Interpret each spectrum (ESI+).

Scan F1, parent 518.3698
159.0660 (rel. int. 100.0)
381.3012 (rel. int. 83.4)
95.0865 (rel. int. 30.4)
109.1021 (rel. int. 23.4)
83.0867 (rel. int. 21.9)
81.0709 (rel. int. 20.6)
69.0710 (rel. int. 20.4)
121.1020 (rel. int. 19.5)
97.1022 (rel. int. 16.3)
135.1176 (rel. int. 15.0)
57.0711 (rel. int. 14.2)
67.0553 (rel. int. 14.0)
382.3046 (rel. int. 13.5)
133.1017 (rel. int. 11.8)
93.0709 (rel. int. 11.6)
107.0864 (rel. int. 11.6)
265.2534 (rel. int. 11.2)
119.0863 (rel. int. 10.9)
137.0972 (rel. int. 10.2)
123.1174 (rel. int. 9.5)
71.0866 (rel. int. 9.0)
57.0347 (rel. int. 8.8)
By mass alone: 135.1176 C10H15+, 109.1021 C8H13+, 97.1022 C7H13+, 95.0865 C7H11+, 83.0867 C6H11+, 81.0709 C6H9+, 69.0710 C5H9+, 57.0711 C4H9+. Candidate ion formulas, none certain: C27H52NO8+ (96% of fragment height). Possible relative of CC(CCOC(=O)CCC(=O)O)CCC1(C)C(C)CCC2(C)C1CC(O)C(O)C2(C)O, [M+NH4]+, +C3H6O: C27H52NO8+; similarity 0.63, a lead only. Observed at 13.1 min.

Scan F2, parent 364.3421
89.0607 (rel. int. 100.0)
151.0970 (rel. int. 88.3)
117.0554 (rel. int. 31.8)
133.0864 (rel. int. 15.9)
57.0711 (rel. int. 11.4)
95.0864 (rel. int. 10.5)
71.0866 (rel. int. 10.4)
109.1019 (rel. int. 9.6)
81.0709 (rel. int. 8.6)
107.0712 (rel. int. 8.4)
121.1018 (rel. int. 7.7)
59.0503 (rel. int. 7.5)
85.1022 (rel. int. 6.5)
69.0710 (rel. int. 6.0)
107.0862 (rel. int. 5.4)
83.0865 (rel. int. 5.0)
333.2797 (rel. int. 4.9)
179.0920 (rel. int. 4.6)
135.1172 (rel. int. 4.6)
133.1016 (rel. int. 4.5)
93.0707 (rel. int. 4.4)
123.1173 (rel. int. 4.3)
Likely formula C20H42O4 ([M+NH4]+, ion C20H46NO4+). Observed at 13.1 min.
Structure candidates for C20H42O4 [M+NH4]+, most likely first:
- 2-[2-(2-tetradecoxyethoxy)ethoxy]ethanol, CCCCCCCCCCCCCCOCCOCCOCCO, p=0.44
- 2-[2-(2-tetradecan-2-yloxyethoxy)ethoxy]ethanol, CCCCCCCCCCCCC(C)OCCOCCOCCO, p=0.06
- not listed, p=0.50

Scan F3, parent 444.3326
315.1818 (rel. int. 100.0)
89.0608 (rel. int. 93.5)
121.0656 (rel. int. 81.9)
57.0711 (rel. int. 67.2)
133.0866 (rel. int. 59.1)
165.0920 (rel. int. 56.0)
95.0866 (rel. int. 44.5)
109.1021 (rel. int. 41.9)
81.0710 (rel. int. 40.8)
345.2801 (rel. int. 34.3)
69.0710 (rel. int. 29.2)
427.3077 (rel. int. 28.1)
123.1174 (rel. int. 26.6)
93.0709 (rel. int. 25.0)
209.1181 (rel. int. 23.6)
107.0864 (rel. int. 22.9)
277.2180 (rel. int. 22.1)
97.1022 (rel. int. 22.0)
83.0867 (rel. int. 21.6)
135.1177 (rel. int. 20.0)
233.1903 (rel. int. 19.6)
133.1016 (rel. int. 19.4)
Losses from the precursor: NH3 to 427.3077. [M+NH4]+ of C24H42O6; a weak lead is CC(C)(C)CC(C)(C)c1ccc(OCCOCCOCCOCCOCCO)cc1 or something close to it. Observed at 13.6 min.
Structure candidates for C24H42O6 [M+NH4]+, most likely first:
- CC(C)(C)CC(C)(C)c1ccc(OCCOCCOCCOCCOCCO)cc1, p=0.34
- not listed, p=0.66

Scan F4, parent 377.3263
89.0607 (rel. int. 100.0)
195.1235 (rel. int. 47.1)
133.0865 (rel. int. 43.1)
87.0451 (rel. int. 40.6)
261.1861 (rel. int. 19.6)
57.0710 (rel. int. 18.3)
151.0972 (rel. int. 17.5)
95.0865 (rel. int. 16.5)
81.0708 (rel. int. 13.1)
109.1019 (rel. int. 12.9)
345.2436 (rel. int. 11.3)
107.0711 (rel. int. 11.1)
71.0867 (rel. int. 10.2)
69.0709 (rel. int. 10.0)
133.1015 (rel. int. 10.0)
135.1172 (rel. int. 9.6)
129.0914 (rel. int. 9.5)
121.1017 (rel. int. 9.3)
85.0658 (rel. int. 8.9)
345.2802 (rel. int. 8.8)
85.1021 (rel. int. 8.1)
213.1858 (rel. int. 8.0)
[M+H]+ of C21H44O5; a weak lead is 2-[2-[2-(2-tridecoxyethoxy)ethoxy]ethoxy]ethanol, CCCCCCCCCCCCCOCCOCCOCCOCCO or something close to it. Likely class: Organooxygen compounds. Observed at 13.2 min.
Structure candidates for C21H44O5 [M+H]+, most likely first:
- 2-[2-[2-(2-tridecoxyethoxy)ethoxy]ethoxy]ethanol, CCCCCCCCCCCCCOCCOCCOCCOCCO, p=0.56
- not listed, p=0.44

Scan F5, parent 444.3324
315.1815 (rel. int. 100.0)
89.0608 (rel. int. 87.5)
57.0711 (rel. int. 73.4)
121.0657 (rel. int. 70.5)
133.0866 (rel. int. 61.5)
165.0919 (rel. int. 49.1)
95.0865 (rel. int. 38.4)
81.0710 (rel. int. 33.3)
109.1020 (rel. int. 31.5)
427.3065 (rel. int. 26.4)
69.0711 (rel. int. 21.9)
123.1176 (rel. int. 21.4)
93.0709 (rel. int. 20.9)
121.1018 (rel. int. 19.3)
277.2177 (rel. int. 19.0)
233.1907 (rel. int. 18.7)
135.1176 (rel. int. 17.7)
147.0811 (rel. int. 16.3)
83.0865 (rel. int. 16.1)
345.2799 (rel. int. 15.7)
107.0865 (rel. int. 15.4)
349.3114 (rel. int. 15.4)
Losses from the precursor: NH3 to 427.3065. [M+NH4]+ of C24H42O6; a weak lead is CC(C)(C)CC(C)(C)c1ccc(OCCOCCOCCOCCOCCO)cc1 or something close to it. Observed at 13.3 min.
Structure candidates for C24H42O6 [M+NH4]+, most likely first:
- CC(C)(C)CC(C)(C)c1ccc(OCCOCCOCCOCCOCCO)cc1, p=0.34
- not listed, p=0.66

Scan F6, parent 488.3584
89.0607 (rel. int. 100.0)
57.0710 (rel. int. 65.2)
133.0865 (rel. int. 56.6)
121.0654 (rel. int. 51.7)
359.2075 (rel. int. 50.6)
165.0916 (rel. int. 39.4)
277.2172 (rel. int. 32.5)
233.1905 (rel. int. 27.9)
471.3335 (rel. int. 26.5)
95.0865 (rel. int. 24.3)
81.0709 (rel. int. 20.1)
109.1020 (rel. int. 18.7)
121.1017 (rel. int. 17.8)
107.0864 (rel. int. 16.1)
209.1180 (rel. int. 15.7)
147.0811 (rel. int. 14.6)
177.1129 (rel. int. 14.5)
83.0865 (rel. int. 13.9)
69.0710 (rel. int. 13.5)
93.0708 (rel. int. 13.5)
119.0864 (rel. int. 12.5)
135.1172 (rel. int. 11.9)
Losses from the precursor: NH3 to 471.3335. Likely CC(C)(C)CC(C)(C)c1ccc(OCCOCCOCCOCCOCCOCCO)cc1 (C26H46O7, [M+NH4]+). Likely class: Benzene and substituted derivatives. Observed at 12.9 min.
Structure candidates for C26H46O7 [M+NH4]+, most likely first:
- CC(C)(C)CC(C)(C)c1ccc(OCCOCCOCCOCCOCCOCCO)cc1, p=0.75
- not listed, p=0.25

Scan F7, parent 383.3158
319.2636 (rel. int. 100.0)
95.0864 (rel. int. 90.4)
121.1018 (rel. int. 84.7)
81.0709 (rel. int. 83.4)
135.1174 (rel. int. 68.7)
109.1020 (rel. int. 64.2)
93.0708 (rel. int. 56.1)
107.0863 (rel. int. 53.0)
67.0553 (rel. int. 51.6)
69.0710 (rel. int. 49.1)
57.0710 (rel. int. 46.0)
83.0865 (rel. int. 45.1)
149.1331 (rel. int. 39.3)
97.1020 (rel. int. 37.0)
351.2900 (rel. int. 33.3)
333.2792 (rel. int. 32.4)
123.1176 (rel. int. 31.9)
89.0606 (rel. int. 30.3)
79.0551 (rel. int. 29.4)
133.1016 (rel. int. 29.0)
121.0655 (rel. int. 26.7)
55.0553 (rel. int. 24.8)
Losses from the precursor: CH4O to 351.2900. Likely formula C23H42O4 ([M+H]+, ion C23H43O4+). Likely class: Fatty Acyls. Observed at 13.1 min.
Structure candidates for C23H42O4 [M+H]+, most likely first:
- dimethyl henicos-10-enedioate, COC(=O)CCCCCCCCC=CCCCCCCCCCC(=O)OC, p=0.15
- not listed, p=0.85

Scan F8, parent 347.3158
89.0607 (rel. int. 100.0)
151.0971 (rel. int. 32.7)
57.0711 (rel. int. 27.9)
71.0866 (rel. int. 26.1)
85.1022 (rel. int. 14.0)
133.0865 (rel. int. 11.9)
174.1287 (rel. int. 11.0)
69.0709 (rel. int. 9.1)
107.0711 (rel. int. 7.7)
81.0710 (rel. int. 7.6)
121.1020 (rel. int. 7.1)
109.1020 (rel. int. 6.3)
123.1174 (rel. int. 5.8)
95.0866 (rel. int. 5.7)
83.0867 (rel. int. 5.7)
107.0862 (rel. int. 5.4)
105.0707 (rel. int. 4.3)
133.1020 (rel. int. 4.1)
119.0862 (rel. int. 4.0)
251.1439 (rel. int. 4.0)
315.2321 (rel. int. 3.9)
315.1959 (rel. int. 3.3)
[M+H]+ of C20H42O4; a weak lead is 2-[2-(2-tetradecoxyethoxy)ethoxy]ethanol, CCCCCCCCCCCCCCOCCOCCOCCO or something close to it. Likely class: Organooxygen compounds. Observed at 13.3 min.
Structure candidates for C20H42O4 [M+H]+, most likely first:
- 2-[2-(2-tetradecoxyethoxy)ethoxy]ethanol, CCCCCCCCCCCCCCOCCOCCOCCO, p=0.68
- not listed, p=0.32

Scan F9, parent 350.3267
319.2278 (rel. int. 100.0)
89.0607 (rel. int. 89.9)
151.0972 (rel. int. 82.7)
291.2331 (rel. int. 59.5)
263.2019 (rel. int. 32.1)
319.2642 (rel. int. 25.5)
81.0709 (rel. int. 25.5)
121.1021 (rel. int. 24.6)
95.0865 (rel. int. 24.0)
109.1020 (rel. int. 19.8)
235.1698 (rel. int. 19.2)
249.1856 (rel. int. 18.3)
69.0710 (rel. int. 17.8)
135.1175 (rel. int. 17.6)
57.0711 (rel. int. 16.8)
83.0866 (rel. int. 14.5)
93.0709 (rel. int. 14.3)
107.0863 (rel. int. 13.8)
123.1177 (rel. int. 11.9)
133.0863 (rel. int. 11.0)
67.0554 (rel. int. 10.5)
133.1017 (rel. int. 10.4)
By mass alone: 135.1175 C10H15+, 109.1020 C8H13+, 95.0865 C7H11+, 89.0607 C4H9O2+, 83.0866 C6H11+, 81.0709 C6H9+, 69.0710 C5H9+, 57.0711 C4H9+. Observed at 13.3 min.

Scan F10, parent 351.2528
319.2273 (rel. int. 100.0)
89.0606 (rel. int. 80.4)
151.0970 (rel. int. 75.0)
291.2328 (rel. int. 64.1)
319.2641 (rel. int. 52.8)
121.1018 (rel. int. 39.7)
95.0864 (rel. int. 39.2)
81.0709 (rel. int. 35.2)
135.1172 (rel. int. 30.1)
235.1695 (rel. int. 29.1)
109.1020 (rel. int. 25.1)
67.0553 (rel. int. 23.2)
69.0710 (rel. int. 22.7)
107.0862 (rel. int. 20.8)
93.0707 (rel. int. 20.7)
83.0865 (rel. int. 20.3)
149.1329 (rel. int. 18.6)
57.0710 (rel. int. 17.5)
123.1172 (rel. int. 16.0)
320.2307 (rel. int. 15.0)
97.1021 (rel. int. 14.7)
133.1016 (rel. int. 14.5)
Losses from the precursor: CH4O to 319.2273, C2H4O2 to 291.2328. Tentative composition C21H35O4+. A better scan would help confirm this. Observed at 13.1 min.

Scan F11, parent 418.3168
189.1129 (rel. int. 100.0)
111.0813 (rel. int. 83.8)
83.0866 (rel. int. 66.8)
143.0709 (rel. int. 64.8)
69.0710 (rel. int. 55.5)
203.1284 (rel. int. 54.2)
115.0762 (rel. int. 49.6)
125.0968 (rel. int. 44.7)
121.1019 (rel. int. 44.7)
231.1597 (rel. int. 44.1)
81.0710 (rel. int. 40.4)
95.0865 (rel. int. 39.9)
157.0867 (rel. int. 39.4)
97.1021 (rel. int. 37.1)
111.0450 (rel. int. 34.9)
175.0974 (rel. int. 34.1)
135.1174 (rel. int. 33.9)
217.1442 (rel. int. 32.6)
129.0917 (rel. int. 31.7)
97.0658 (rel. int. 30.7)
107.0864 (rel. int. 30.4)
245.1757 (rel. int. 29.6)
Likely formula C22H40O6 ([M+NH4]+, ion C22H44NO6+). Likely class: Fatty Acyls. Observed at 13.3 min.

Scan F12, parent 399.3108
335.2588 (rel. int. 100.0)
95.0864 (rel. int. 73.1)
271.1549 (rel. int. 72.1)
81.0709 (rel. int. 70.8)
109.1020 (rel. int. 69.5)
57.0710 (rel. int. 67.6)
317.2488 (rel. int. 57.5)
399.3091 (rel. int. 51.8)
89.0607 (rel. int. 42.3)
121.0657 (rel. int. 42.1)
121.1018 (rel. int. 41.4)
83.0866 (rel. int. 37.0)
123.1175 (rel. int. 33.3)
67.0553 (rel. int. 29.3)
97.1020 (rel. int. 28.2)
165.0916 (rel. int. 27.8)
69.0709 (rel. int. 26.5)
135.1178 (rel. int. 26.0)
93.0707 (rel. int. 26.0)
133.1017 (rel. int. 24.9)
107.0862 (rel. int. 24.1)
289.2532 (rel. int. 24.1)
Likely formula C21H44O5 ([M+Na]+, ion C21H44NaO5+). Likely class: Organooxygen compounds. This ion alone may not settle the call. Observed at 13.6 min.

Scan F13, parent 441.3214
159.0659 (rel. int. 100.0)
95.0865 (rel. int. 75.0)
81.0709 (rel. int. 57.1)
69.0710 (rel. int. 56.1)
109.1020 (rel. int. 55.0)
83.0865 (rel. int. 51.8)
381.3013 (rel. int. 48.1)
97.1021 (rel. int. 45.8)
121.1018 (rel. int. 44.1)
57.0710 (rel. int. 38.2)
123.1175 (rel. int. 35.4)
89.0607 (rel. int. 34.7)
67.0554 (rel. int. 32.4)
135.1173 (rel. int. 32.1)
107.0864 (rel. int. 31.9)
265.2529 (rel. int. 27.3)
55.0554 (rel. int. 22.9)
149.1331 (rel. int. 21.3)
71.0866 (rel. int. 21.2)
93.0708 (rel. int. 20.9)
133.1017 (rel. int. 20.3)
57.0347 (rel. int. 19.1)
Losses from the precursor: C2H4O2 to 381.3013. Likely formula C25H44O6 ([M+H]+, ion C25H45O6+). Likely class: Glycerolipids. Observed at 13.3 min.

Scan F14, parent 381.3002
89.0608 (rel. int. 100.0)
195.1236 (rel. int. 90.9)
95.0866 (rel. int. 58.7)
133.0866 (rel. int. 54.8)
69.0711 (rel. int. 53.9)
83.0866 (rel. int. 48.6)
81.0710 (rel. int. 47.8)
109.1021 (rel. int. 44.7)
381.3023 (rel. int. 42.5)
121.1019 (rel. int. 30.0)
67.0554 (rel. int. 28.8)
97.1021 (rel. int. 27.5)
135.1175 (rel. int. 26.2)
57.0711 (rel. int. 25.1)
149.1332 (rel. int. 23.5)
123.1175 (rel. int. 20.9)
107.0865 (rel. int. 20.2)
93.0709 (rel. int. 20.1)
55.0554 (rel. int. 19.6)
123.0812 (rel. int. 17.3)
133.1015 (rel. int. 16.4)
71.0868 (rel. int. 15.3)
Tentative composition C23H41O4+. A better scan would help confirm this. Observed at 13.2 min.

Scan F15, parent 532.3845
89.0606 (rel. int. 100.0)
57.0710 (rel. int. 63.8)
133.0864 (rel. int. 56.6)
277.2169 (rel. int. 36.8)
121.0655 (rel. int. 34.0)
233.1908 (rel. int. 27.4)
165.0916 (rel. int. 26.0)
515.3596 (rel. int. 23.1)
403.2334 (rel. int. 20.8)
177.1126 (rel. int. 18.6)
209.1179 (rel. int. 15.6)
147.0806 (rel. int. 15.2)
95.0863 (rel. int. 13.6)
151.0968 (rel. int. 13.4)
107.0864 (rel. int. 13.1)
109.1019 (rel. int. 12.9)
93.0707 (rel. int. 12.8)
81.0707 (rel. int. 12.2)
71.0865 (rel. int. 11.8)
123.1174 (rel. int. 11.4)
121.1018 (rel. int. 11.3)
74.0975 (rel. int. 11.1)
Losses from the precursor: NH3 to 515.3596. [M+NH4]+ of C28H50O8; a weak lead is CC(C)(C)CC(C)(C)c1ccc(OCCOCCOCCOCCOCCOCCOCCO)cc1 or something close to it. Likely class: Benzene and substituted derivatives. Observed at 12.9 min.
Structure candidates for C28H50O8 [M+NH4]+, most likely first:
- CC(C)(C)CC(C)(C)c1ccc(OCCOCCOCCOCCOCCOCCOCCO)cc1, p=0.43
- not listed, p=0.57

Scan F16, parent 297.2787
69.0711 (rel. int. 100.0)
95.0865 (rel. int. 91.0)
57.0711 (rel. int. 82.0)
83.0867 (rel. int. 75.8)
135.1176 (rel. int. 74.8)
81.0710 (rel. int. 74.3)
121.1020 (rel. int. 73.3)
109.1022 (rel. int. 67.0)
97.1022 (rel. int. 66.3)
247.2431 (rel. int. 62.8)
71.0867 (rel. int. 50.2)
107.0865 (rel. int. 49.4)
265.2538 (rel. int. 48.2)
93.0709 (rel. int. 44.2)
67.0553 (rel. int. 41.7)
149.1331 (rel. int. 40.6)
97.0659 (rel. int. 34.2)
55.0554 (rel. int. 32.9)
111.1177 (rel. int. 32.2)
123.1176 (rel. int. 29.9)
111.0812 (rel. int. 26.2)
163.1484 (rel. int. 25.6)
Losses from the precursor: CH4O to 265.2538. A weak lead: FA 18:1 methyl ester, C19H36O2, [M+H]+. Observed at 13.5 min.

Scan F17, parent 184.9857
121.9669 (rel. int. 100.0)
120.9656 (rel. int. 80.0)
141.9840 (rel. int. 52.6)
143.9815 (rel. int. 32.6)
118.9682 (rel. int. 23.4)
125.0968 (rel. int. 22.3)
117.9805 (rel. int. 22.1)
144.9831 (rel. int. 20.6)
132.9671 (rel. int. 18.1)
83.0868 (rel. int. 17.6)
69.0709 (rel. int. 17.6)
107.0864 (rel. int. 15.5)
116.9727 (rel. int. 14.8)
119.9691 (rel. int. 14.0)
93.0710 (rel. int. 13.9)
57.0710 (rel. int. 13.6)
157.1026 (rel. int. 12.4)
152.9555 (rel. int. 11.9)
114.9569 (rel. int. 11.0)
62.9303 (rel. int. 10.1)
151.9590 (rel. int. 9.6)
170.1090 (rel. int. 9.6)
Likely inorganic or metal-containing ion. Observed at 13.6 min.

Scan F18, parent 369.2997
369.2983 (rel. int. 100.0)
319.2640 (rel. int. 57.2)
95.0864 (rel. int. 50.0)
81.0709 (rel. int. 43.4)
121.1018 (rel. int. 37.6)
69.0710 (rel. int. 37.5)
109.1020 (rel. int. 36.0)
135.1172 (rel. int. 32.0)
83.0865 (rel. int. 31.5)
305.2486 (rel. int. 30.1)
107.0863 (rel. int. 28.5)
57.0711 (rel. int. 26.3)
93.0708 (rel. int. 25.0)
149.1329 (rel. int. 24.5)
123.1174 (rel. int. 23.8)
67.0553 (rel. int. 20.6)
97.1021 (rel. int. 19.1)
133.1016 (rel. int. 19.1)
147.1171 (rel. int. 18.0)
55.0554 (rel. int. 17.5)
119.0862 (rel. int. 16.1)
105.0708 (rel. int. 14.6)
By mass alone: 135.1172 C10H15+, 109.1020 C8H13+, 107.0863 C8H11+, 95.0864 C7H11+, 83.0865 C6H11+, 81.0709 C6H9+, 69.0710 C5H9+, 57.0711 C4H9+. Observed at 12.9 min.

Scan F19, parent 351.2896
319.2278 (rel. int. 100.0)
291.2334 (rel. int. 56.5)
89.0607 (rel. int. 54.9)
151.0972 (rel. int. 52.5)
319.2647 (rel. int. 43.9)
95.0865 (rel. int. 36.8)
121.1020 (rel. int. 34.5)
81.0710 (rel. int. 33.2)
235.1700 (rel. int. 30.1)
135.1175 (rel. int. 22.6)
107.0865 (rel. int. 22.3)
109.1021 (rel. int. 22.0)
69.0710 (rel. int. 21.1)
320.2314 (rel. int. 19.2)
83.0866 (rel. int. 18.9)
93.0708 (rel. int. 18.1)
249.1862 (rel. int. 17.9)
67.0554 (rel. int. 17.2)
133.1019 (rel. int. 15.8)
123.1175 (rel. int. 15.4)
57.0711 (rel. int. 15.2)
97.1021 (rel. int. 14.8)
Losses from the precursor: CH4O to 319.2647. Tentative composition C22H39O3+. Observed at 13.2 min.

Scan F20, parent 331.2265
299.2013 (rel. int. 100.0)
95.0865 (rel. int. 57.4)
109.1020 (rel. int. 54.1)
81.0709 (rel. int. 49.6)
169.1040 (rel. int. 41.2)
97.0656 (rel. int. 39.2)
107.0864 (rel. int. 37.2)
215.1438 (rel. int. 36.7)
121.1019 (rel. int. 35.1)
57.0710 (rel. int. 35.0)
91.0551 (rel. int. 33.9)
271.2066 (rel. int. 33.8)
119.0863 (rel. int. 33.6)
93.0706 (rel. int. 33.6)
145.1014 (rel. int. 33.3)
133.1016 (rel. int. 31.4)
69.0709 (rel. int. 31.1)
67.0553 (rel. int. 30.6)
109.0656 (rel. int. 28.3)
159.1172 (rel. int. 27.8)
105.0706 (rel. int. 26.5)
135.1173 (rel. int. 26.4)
Losses from the precursor: CH4O to 299.2013, C2H4O2 to 271.2066. By mass alone: 119.0863 C9H11+, 109.1020 C8H13+, 107.0864 C8H11+, 97.0656 C6H9O+, 95.0865 C7H11+, 91.0551 C7H7+, 81.0709 C6H9+, 57.0710 C4H9+. Candidate ion formulas, none certain: C19H32NaO3+ (81% of fragment height). Observed at 13.0 min.

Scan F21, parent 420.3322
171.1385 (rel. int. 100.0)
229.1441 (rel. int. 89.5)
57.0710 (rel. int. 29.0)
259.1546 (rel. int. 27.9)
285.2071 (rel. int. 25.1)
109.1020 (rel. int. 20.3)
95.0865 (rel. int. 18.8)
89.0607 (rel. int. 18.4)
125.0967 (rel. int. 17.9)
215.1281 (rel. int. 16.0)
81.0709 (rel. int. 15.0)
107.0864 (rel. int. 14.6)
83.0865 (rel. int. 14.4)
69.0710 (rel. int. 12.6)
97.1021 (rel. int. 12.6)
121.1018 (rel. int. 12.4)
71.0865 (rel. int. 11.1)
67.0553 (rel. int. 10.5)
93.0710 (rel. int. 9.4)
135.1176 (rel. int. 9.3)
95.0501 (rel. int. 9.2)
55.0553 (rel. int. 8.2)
Likely formula C22H42O6 ([M+NH4]+, ion C22H46NO6+). Observed at 13.0 min.

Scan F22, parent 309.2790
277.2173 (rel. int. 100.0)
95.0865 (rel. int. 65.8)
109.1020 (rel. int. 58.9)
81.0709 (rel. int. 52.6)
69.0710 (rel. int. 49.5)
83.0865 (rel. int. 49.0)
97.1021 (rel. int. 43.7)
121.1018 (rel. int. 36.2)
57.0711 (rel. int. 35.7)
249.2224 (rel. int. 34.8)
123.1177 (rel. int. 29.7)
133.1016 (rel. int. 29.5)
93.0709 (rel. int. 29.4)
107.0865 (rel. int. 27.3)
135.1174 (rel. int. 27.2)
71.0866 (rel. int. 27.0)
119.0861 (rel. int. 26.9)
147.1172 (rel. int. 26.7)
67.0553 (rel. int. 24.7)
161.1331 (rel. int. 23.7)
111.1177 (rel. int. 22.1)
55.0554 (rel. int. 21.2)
Composition C20H37O2+; not identified further. Observed at 13.1 min.

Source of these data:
Listed for the study as a whole: Synechococcus, environmental samples
Acquired on: Q Exactive
Sample: method: Pos mode, MS2; material: marine DOM
Dataset: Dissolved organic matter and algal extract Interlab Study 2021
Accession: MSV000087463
